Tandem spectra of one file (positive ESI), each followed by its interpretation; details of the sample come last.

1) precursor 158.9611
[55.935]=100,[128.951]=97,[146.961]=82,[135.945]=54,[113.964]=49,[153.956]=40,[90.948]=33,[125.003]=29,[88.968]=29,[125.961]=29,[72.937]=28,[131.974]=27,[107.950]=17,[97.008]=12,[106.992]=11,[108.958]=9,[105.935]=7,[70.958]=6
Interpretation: Reads as inorganic or metal-containing ion. tR 82 s.

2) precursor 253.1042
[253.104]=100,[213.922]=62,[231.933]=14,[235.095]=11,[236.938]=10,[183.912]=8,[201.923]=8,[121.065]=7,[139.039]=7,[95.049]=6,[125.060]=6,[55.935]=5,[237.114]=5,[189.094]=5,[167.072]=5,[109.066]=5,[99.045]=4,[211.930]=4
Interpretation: Best ion formula, uncertain: C11H18NaO5+. tR 83 s.

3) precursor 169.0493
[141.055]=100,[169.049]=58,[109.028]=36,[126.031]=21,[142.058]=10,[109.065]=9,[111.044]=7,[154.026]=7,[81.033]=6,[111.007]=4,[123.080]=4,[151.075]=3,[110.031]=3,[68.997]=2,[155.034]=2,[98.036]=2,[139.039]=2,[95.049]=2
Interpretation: C8H9O4+; most likely C8H8O4 as [M+H]+. No structure assigned. tR 83 s.
Fragment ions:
  81.033 C5H5O+
  109.028 C6H5O2+
  111.007 C5H3O3+
  111.044 C6H7O2+
  141.055 C7H9O3+
  169.049 C8H9O4+ precursor
Chance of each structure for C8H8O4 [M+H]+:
  2,6-Dimethoxyquinone, COC1=CC(=O)C=C(OC)C1=O (0.30)
  2,5-Dimethoxy-1,4-benzoquinone, COC1=CC(=O)C(OC)=CC1=O (0.17)
  4,5-dimethoxycyclohexa-3,5-diene-1,2-dione, COC1=CC(=O)C(=O)C=C1OC (0.09)
  3,5-dimethoxycyclohexa-3,5-diene-1,2-dione, COC1=CC(=O)C(=O)C(OC)=C1 (0.05)
  not listed (0.39)

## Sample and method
Sample origin: Homo sapiens
Instrument: Q Exactive
Preparation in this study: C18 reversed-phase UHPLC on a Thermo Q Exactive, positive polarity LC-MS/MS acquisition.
Method: C18 RP-UHPLC, positive mode, Q Exactive
Material: feces
Data set: ONR HumanStudy
Accession: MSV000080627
